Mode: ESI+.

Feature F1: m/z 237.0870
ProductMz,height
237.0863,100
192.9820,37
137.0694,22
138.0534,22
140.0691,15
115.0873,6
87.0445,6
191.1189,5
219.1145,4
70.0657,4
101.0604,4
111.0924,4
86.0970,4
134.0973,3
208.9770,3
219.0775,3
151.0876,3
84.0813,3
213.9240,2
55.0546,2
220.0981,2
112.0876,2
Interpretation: By mass alone: 151.0876 C8H11N2O+, 134.0973 C9H12N+, 115.0873 C5H11N2O+, 111.0924 C6H11N2+, 101.0604 C5H9O2+, 87.0445 C4H7O2+, 86.0970 C5H12N+, 84.0813 C5H10N+, 70.0657 C4H8N+, 55.0546 C4H7+. Collision energy 30.

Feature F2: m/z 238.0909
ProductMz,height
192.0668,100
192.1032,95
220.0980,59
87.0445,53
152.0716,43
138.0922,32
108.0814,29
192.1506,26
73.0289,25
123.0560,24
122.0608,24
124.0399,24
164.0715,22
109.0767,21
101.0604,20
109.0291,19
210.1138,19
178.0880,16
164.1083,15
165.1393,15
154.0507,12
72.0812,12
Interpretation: By mass alone: 164.1083 C10H14NO+, 152.0716 C8H10NO2+, 138.0922 C8H12NO+, 124.0399 C6H6NO2+, 122.0608 C7H8NO+, 109.0291 C6H5O2+, 108.0814 C7H10N+, 101.0604 C5H9O2+, 87.0445 C4H7O2+, 73.0289 C3H5O2+, 72.0812 C4H10N+. Collision energy 30.

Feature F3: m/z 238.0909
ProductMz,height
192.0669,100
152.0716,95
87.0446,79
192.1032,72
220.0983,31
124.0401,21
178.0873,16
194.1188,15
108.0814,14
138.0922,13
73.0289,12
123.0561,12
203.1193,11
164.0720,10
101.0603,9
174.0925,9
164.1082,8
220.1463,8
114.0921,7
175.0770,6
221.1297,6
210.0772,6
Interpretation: By mass alone: 164.1082 C10H14NO+, 152.0716 C8H10NO2+, 138.0922 C8H12NO+, 124.0401 C6H6NO2+, 114.0921 C6H12NO+, 108.0814 C7H10N+, 101.0603 C5H9O2+, 87.0446 C4H7O2+, 73.0289 C3H5O2+. Collision energy 30.

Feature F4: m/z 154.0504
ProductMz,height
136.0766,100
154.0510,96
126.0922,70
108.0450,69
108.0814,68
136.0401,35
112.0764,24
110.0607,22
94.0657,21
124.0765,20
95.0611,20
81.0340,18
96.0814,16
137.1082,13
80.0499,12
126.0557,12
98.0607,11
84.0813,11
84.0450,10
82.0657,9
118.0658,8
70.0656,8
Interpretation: Ion C7H8NO3+, likely [M+H]+ of C7H7NO3; structure open. Collision energy 40.

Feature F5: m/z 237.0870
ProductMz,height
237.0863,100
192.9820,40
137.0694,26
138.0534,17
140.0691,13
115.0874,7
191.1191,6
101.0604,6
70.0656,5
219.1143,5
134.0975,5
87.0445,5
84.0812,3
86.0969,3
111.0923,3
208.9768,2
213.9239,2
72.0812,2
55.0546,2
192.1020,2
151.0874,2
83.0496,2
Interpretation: By mass alone: 134.0975 C9H12N+, 115.0874 C5H11N2O+, 111.0923 C6H11N2+, 101.0604 C5H9O2+, 87.0445 C4H7O2+, 86.0969 C5H12N+, 84.0812 C5H10N+, 72.0812 C4H10N+, 70.0656 C4H8N+, 55.0546 C4H7+. Collision energy 30.

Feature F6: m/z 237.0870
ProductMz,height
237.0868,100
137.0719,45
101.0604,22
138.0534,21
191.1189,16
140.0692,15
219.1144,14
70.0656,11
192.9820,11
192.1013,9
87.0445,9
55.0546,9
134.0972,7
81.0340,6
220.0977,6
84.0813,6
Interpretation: By mass alone: 137.0719 C7H9N2O+, 134.0972 C9H12N+, 101.0604 C5H9O2+, 87.0445 C4H7O2+, 84.0813 C5H10N+, 81.0340 C5H5O+, 70.0656 C4H8N+, 55.0546 C4H7+. Possible markers: 70.0656 (proline immonium). Collision energy 30.

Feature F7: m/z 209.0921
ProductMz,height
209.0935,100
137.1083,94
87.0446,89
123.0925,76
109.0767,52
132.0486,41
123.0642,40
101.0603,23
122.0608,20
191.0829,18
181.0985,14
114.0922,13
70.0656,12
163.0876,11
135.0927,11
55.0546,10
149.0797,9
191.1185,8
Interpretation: Ion C10H13N2O3+, likely [M+H]+ of C10H12N2O3; structure open. Collision energy 30.
Peaks:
  55.0546 C4H7+
  70.0656 C4H8N+
  87.0446 C4H7O2+
  101.0603 C5H9O2+
  109.0767 C6H9N2+
  122.0608 C7H8NO+ (loss of C3H5NO2)
  123.0925 C7H11N2+ (loss of C3H2O3)
  135.0927 C8H11N2+ (loss of C2H2O3)
  137.1083 C8H13N2+ (loss of C2O3)
  163.0876 C9H11N2O+ (loss of CH2O2)
  181.0985 C9H13N2O2+ (loss of CO)
  191.0829 C10H11N2O2+ (loss of H2O)
  209.0935 C10H13N2O3+ precursor

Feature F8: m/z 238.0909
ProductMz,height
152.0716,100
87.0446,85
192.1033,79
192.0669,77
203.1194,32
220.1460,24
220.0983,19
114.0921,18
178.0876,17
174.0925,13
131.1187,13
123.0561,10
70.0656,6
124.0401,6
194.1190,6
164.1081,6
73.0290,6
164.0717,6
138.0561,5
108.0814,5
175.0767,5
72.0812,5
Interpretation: By mass alone: 164.1081 C10H14NO+, 152.0716 C8H10NO2+, 138.0561 C7H8NO2+, 124.0401 C6H6NO2+, 114.0921 C6H12NO+, 108.0814 C7H10N+, 87.0446 C4H7O2+, 73.0290 C3H5O2+, 70.0656 C4H8N+. Tentative formulas, best first: C12H16NO2S+ (66% of fragment height). Collision energy 30.

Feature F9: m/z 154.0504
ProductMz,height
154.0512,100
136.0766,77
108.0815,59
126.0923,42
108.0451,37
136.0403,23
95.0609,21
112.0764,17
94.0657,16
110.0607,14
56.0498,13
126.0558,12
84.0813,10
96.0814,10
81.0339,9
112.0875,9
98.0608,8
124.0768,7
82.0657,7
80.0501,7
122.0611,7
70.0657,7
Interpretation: Ion C7H8NO3+, likely [M+H]+ of C7H7NO3; structure open. Collision energy 40.

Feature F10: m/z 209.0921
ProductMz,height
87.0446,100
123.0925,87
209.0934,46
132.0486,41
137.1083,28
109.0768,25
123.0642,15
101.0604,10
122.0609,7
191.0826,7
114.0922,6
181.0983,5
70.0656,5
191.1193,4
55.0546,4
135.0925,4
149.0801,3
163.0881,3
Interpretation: Ion C10H13N2O3+, likely [M+H]+ of C10H12N2O3; structure open. This scan alone may not settle the call. Collision energy 30.
Peaks:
  70.0656 C4H8N+
  87.0446 C4H7O2+
  101.0604 C5H9O2+
  109.0768 C6H9N2+
  122.0609 C7H8NO+ (loss of C3H5NO2)
  123.0925 C7H11N2+ (loss of C3H2O3)
  137.1083 C8H13N2+ (loss of C2O3)
  181.0983 C9H13N2O2+ (loss of CO)
  191.0826 C10H11N2O2+ (loss of H2O)
  209.0934 C10H13N2O3+ precursor

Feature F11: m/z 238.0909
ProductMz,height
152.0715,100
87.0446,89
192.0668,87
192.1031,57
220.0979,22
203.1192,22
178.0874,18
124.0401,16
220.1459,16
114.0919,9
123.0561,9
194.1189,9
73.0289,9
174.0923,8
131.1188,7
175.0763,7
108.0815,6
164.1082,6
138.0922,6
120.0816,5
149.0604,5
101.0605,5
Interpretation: By mass alone: 164.1082 C10H14NO+, 152.0715 C8H10NO2+, 138.0922 C8H12NO+, 124.0401 C6H6NO2+, 120.0816 C8H10N+, 114.0919 C6H12NO+, 108.0815 C7H10N+, 87.0446 C4H7O2+, 73.0289 C3H5O2+. Collision energy 30.

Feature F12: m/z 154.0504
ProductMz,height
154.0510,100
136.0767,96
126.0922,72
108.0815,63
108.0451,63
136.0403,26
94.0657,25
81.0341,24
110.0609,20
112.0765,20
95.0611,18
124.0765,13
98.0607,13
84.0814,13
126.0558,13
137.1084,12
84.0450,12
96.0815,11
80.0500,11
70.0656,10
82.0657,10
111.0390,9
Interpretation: Ion C7H8NO3+, likely [M+H]+ of C7H7NO3; structure open. Collision energy 40.

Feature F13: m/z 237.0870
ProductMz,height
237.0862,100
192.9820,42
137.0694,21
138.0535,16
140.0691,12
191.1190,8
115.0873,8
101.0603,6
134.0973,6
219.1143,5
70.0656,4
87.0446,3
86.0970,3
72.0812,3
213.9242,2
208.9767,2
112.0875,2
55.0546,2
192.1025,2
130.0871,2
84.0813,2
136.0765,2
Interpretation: By mass alone: 134.0973 C9H12N+, 115.0873 C5H11N2O+, 101.0603 C5H9O2+, 87.0446 C4H7O2+, 86.0970 C5H12N+, 72.0812 C4H10N+, 70.0656 C4H8N+, 55.0546 C4H7+. Collision energy 30.

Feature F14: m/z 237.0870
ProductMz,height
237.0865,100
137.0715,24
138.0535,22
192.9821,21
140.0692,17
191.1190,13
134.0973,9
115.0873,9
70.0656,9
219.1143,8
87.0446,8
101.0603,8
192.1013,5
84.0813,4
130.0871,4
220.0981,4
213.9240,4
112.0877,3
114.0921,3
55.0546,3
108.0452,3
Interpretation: Losses from the precursor: C5H7NO3 to 108.0452. By mass alone: 137.0715 C7H9N2O+, 134.0973 C9H12N+, 130.0871 C6H12NO2+, 115.0873 C5H11N2O+, 114.0921 C6H12NO+, 108.0452 C6H6NO+, 101.0603 C5H9O2+, 87.0446 C4H7O2+, 84.0813 C5H10N+, 70.0656 C4H8N+, 55.0546 C4H7+. Possible markers: 84.0813 (lysine or pipecolate immonium), 70.0656 (proline immonium). Collision energy 30.

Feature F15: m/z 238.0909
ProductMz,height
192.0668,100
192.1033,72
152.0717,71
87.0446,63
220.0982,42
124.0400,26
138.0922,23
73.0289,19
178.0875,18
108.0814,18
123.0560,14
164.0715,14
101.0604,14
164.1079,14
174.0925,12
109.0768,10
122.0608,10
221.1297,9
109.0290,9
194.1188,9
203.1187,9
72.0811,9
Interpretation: By mass alone: 164.1079 C10H14NO+, 152.0717 C8H10NO2+, 138.0922 C8H12NO+, 124.0400 C6H6NO2+, 122.0608 C7H8NO+, 109.0290 C6H5O2+, 108.0814 C7H10N+, 101.0604 C5H9O2+, 87.0446 C4H7O2+, 73.0289 C3H5O2+, 72.0811 C4H10N+. Collision energy 30.

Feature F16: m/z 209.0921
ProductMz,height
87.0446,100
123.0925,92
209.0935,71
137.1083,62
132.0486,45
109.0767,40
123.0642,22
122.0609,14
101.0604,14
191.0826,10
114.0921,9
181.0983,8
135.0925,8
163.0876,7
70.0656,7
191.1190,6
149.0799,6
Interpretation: Ion C10H13N2O3+, likely [M+H]+ of C10H12N2O3; structure open. Collision energy 30.
Peaks:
  70.0656 C4H8N+
  87.0446 C4H7O2+
  101.0604 C5H9O2+
  109.0767 C6H9N2+
  122.0609 C7H8NO+ (loss of C3H5NO2)
  123.0925 C7H11N2+ (loss of C3H2O3)
  135.0925 C8H11N2+ (loss of C2H2O3)
  137.1083 C8H13N2+ (loss of C2O3)
  163.0876 C9H11N2O+ (loss of CH2O2)
  181.0983 C9H13N2O2+ (loss of CO)
  191.0826 C10H11N2O2+ (loss of H2O)
  209.0935 C10H13N2O3+ precursor

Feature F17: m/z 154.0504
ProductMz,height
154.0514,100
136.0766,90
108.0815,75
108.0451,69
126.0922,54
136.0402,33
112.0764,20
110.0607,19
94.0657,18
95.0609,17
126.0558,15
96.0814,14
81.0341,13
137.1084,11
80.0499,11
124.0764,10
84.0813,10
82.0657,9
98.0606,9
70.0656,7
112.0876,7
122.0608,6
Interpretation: Ion C7H8NO3+, likely [M+H]+ of C7H7NO3; structure open. Collision energy 40.

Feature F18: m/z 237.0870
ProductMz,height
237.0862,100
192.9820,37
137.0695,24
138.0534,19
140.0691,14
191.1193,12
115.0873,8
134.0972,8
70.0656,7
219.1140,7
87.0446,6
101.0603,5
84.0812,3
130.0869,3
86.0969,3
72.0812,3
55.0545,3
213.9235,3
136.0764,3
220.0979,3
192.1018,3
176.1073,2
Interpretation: By mass alone: 136.0764 C8H10NO+, 134.0972 C9H12N+, 130.0869 C6H12NO2+, 115.0873 C5H11N2O+, 101.0603 C5H9O2+, 87.0446 C4H7O2+, 86.0969 C5H12N+, 84.0812 C5H10N+, 72.0812 C4H10N+, 70.0656 C4H8N+, 55.0545 C4H7+. Possible markers: 70.0656 (proline immonium). Collision energy 30.

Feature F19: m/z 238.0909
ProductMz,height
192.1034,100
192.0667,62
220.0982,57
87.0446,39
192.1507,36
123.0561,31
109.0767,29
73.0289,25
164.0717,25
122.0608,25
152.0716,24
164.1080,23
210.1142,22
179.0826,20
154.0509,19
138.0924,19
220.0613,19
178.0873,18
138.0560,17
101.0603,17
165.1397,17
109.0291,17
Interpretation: By mass alone: 164.1080 C10H14NO+, 152.0716 C8H10NO2+, 138.0924 C8H12NO+, 138.0560 C7H8NO2+, 122.0608 C7H8NO+, 109.0291 C6H5O2+, 101.0603 C5H9O2+, 87.0446 C4H7O2+, 73.0289 C3H5O2+. Collision energy 30.

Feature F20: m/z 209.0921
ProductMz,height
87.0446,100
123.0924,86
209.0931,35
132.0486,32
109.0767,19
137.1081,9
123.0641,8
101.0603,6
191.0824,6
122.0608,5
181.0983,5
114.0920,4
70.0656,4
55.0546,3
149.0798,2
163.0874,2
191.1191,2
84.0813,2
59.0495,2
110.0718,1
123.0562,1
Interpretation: Ion C10H13N2O3+, likely [M+H]+ of C10H12N2O3; structure open. This scan alone may not settle the call. Collision energy 30.
Peaks:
  87.0446 C4H7O2+
  101.0603 C5H9O2+
  109.0767 C6H9N2+
  122.0608 C7H8NO+ (loss of C3H5NO2)
  123.0924 C7H11N2+ (loss of C3H2O3)
  137.1081 C8H13N2+ (loss of C2O3)
  181.0983 C9H13N2O2+ (loss of CO)
  191.0824 C10H11N2O2+ (loss of H2O)
  209.0931 C10H13N2O3+ precursor

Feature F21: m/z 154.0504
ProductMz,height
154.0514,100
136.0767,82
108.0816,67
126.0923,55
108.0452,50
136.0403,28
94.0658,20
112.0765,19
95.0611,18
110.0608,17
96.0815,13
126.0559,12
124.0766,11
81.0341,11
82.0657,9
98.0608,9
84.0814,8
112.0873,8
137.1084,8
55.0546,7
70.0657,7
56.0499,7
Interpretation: Ion C7H8NO3+, likely [M+H]+ of C7H7NO3; structure open. Collision energy 40.

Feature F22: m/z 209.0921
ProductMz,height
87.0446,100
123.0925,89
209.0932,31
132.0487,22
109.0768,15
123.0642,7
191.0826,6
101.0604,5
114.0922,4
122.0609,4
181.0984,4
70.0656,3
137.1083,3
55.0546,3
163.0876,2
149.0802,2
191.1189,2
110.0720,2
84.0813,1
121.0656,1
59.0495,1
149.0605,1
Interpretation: Ion C10H13N2O3+, likely [M+H]+ of C10H12N2O3; structure open. Collision energy 30.
Peaks:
  87.0446 C4H7O2+
  101.0604 C5H9O2+
  109.0768 C6H9N2+
  123.0925 C7H11N2+ (loss of C3H2O3)
  191.0826 C10H11N2O2+ (loss of H2O)
  209.0932 C10H13N2O3+ precursor

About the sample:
MS platform: Thermo Orbitrap Exploris 480
Material: feces
Extract: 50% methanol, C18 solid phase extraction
Clinical group: ME/CFS patient
Sample metadata: sample source: Fecal sample; chromatography: Reversed phase; CORTECS UPLC T3 (50 x 2.1mm, 1.6um); condition: MECFS
Dataset: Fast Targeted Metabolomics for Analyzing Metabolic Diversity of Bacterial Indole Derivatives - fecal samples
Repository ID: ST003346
